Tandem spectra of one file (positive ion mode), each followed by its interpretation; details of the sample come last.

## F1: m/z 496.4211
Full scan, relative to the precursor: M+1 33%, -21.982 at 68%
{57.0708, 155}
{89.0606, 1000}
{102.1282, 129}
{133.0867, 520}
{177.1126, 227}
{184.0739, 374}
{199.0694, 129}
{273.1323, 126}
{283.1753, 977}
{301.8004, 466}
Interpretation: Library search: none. No formula scored well. Small ions: 133.0867 C6H13O3+, 102.1282 C6H16N+, 89.0606 C4H9O2+, 57.0708 C4H9+. Possible markers: 133.0867 (polyethylene glycol unit), 89.0606 (polyethylene glycol unit). Retention time: 3.0 min. Energy setting: 40.

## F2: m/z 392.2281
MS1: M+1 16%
{69.0345, 115} (C4H5O+)
{113.0604, 1000} (C6H9O2+)
{149.0237, 32}
{301.7895, 64}
Interpretation: Tentatively C=C(C)C(=O)OCCOCCOCCOCCOCCOC(=O)C(=C)C (C18H30O8, [M+NH4]+). Retention time: 3.0 min. Energy setting: 40.
Candidates for C18H30O8 [M+NH4]+, with the chance of each: C=C(C)C(=O)OCCOCCOCCOCCOCCOC(=O)C(=C)C: 68%; something else: 32%

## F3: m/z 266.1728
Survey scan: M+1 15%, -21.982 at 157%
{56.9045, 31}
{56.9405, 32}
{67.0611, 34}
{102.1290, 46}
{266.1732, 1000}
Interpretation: The ion is C13H25NNaO3+. Another ion of the same compound would help confirm this. Retention time: 3.0 min. Energy setting: 40.

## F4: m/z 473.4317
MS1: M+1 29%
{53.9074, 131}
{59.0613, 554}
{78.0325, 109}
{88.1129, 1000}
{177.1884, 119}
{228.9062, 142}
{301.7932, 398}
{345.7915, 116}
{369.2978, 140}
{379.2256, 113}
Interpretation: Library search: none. No formula scored well. Small ions: 88.1129 C5H14N+, 59.0613 C2H7N2+. Retention time: 3.0 min. Energy setting: 40.

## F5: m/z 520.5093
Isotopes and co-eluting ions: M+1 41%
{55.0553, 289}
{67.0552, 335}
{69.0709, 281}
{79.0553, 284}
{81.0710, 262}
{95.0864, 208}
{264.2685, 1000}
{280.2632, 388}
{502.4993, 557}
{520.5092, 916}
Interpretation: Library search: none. No formula scored well. Small ions: 95.0864 C7H11+, 79.0553 C6H7+, 69.0709 C5H9+, 67.0552 C5H7+. Retention time: 3.0 min. Energy setting: 40.

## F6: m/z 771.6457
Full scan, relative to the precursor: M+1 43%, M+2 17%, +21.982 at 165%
{67.0552, 648} (C5H7+)
{81.0709, 936} (C6H9+)
{83.0866, 419} (C6H11+)
{93.0709, 443} (C7H9+)
{95.0863, 1000} (C7H11+)
{107.0865, 402} (C8H11+)
{173.1328, 534} (C13H17+)
{200.8134, 331}
{301.7824, 823}
{535.9794, 301}
Interpretation: A weak lead: HexCer 38:2;O2, C44H83NO8, [M+NH4]+. Retention time: 3.0 min. Energy setting: 40.

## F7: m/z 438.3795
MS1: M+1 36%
{55.9787, 90}
{88.1133, 126}
{89.0607, 882}
{102.1288, 348}
{133.0865, 551}
{177.1129, 154}
{202.7960, 109}
{239.1496, 1000} (C10H23O6+)
{301.7785, 119}
{414.1875, 101}
Interpretation: Ion formula probably C23H52NO6+. Retention time: 3.0 min. Energy setting: 40.

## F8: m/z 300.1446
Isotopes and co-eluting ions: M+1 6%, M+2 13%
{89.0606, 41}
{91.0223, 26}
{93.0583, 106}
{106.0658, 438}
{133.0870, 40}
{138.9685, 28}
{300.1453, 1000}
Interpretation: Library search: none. Tentative formulas, best first: C14H22NO6+ (score 0.71, explains 81%). Assuming C14H22NO6+: fragment formulas: 133.0870 C6H13O3+, 106.0658 C7H8N+, 89.0606 C4H9O2+. Retention time: 3.0 min. Energy setting: 40.

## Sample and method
Species: Homo sapiens
Instrument: Thermo Q Exactive HF hybrid Orbitrap
Time: 4 days
Material: A549 cells
Treatment: mock infection (DMEM only)
Strain: A549
Title: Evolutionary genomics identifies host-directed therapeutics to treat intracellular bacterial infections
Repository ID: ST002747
